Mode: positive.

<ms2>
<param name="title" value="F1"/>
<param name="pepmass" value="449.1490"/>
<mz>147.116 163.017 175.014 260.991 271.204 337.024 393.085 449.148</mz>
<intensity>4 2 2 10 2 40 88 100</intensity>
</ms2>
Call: Best ion formula, uncertain: C19H31O8P2+. A better scan would help confirm this. tR 0.9 min.
Fragment ions: 147.116 C11H15+; 260.991 C5H11O8P2+; 337.024 C11H15O8P2+; 393.085 C15H23O8P2+ loss of C4H8; 449.148 C19H31O8P2+ (precursor)
Ranked candidates for C19H30O8P2 [M+H]+: 32% CC(C)(C)c1ccc(OP2(=O)OCC3(COP(=O)(O)OC3)CO2)c(C(C)(C)C)c1; 68% not listed

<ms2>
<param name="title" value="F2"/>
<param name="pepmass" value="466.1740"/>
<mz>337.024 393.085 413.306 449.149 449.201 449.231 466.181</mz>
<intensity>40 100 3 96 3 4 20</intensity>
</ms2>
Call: Neutral losses: NH3 to 449.149. Tentative formulas, best first: C19H32NO10S+, score 0.31; C26H25N3NaO4+, score 0.25. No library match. tR 0.9 min.

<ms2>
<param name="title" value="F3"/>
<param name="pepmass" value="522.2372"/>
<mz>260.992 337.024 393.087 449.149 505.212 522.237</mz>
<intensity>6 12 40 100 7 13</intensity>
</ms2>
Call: Tentative formulas, best first: C23H40NO10S+, score 0.69. Top candidate: [M+NH4]+ of C23H36O10S. Assuming C23H40NO10S+: fragment formulas: 505.212 C23H37O10S+, 449.149 C19H29O10S+, 393.087 C15H21O10S+, 337.024 C11H13O10S+, 260.992 C5H9O10S+. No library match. tR 0.9 min.

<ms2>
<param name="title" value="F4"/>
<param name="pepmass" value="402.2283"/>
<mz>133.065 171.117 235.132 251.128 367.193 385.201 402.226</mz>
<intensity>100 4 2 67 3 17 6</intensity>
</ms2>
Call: Best ion formula, uncertain: C23H32NO5+. tR 0.9 min.
Fragment ions: 133.065 C9H9O+; 251.128 C14H19O4+; 385.201 C23H29O5+ loss of NH3; 402.226 C23H32NO5+ (precursor)

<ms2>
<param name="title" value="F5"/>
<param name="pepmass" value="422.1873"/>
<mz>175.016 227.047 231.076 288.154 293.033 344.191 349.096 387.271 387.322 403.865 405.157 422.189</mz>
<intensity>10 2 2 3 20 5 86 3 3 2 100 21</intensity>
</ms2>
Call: No confident formula. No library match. tR 0.9 min.

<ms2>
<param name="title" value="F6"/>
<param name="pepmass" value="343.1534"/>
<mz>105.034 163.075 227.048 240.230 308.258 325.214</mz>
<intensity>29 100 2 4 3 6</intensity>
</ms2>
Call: Tentatively Di(propylene glycol) dibenzoate, CC(COCC(C)OC(=O)c1ccccc1)OC(=O)c1ccccc1 (C20H22O5, [M+H]+). A better scan would help confirm this. tR 1.0 min.
Fragment ions: 105.034 C7H5O+; 163.075 C10H11O2+
Ranked candidates for C20H22O5 [M+H]+: 57% Di(propylene glycol) dibenzoate, CC(COCC(C)OC(=O)c1ccccc1)OC(=O)c1ccccc1; 10% 2-(2-benzoyloxypropoxy)propyl benzoate, CC(COC(=O)c1ccccc1)OCC(C)OC(=O)c1ccccc1; 9% 3-(3-benzoyloxypropoxy)propyl benzoate, O=C(OCCCOCCCOC(=O)c1ccccc1)c1ccccc1; 8% 2-(1-benzoyloxypropan-2-yloxy)propyl benzoate, CC(COC(=O)c1ccccc1)OC(C)COC(=O)c1ccccc1; 16% not listed

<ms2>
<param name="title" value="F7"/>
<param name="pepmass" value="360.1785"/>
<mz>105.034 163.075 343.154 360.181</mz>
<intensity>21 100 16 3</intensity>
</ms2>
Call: [M+NH4]+ of C20H22O5; a weak lead is Di(propylene glycol) dibenzoate, CC(COCC(C)OC(=O)c1ccccc1)OC(=O)c1ccccc1 or something close to it. tR 1.0 min.
Fragment ions: 105.034 C7H5O+; 163.075 C10H11O2+; 343.154 C20H23O5+ loss of NH3; 360.181 C20H26NO5+ (precursor)
Ranked candidates for C20H22O5 [M+NH4]+: 40% Di(propylene glycol) dibenzoate, CC(COCC(C)OC(=O)c1ccccc1)OC(=O)c1ccccc1; 8% 3-(3-benzoyloxypropoxy)propyl benzoate, O=C(OCCCOCCCOC(=O)c1ccccc1)c1ccccc1; 4% 2-(2-benzoyloxypropoxy)propyl benzoate, CC(COC(=O)c1ccccc1)OCC(C)OC(=O)c1ccccc1; 3% 2-(1-benzoyloxypropan-2-yloxy)propyl benzoate, CC(COC(=O)c1ccccc1)OC(C)COC(=O)c1ccccc1; 45% not listed

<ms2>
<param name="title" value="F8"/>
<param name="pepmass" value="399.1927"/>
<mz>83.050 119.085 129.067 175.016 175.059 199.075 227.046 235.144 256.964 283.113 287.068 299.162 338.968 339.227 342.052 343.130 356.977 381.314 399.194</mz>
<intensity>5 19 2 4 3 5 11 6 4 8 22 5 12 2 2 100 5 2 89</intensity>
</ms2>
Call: Neutral losses: C4H8 to 343.130. By mass alone: 119.085 C9H11+. No confident formula. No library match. tR 1.0 min.

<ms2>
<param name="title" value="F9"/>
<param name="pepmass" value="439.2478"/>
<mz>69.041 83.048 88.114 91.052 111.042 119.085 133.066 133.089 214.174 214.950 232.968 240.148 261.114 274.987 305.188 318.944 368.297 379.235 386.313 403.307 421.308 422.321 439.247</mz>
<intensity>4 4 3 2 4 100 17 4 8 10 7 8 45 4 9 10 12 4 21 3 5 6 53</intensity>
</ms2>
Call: Best ion formula, uncertain: C27H35O5+. A better scan would help confirm this. tR 1.0 min.
Fragment ions: 119.085 C9H11+; 261.114 C15H17O4+; 439.247 C27H35O5+ (precursor)

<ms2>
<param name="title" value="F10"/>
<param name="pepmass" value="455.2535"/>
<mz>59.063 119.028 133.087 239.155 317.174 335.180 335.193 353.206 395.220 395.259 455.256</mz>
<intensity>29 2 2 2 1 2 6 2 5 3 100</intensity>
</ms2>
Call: Best ion formula, uncertain: C26H35N2O5+. Another ion of the same compound would help confirm this. tR 1.0 min.

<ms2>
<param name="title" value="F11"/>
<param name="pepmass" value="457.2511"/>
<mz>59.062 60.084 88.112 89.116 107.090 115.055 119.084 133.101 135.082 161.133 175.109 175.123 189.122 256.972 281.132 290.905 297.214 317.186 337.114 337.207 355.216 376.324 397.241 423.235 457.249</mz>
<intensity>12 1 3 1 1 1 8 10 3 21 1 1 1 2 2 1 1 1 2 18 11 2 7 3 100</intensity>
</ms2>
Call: By mass alone: 161.133 C12H17+, 133.101 C10H13+, 88.112 C5H14N+. No confident formula. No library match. tR 1.0 min.

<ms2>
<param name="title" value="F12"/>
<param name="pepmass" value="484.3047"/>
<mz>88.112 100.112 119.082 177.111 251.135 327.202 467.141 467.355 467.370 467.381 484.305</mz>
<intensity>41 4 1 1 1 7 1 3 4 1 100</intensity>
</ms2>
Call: By mass alone: 100.112 C6H14N+, 88.112 C5H14N+. No confident formula. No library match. tR 1.0 min.

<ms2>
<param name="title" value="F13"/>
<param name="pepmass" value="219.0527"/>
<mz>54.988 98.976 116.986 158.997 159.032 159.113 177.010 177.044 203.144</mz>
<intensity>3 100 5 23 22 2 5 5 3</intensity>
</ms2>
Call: Reads as metal adduct ion. tR 1.0 min.

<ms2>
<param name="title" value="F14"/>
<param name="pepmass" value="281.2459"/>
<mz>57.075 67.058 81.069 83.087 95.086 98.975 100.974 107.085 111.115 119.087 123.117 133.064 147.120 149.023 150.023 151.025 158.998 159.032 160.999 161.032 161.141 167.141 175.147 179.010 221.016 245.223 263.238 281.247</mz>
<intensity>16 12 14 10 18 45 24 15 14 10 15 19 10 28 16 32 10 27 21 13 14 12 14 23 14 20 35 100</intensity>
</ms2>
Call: Best ion formula, uncertain: C18H33O2+. tR 1.1 min.

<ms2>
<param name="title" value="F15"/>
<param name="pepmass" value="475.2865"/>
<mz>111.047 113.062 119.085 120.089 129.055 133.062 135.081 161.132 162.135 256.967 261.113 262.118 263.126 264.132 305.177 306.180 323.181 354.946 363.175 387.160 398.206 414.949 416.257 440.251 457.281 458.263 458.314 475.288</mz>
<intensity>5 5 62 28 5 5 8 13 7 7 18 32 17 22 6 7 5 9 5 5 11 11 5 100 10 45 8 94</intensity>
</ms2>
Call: Neutral losses: NH3 to 458.263, H2O + NH3 to 440.251. By mass alone: 161.132 C12H17+, 135.081 C9H11O+, 119.085 C9H11+. Tentative formulas, best first: C23H40N4NaO5+, score 0.13. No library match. tR 1.1 min.

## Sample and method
Organism: Rattus norvegicus
Genotype: low capacity runner
Feeding state: Fast
Time: 52 weeks of diet
Method: reversed phase LC-QTOF
Treatment: caloric restriction 40%
Material: plasma
Study: Metabolomics Workbench ST000758 - GNPS - Effects of caloric restriction in HCR/LCR rats
Keywords: Metabolomics Workbench, ST000758, MS analysis
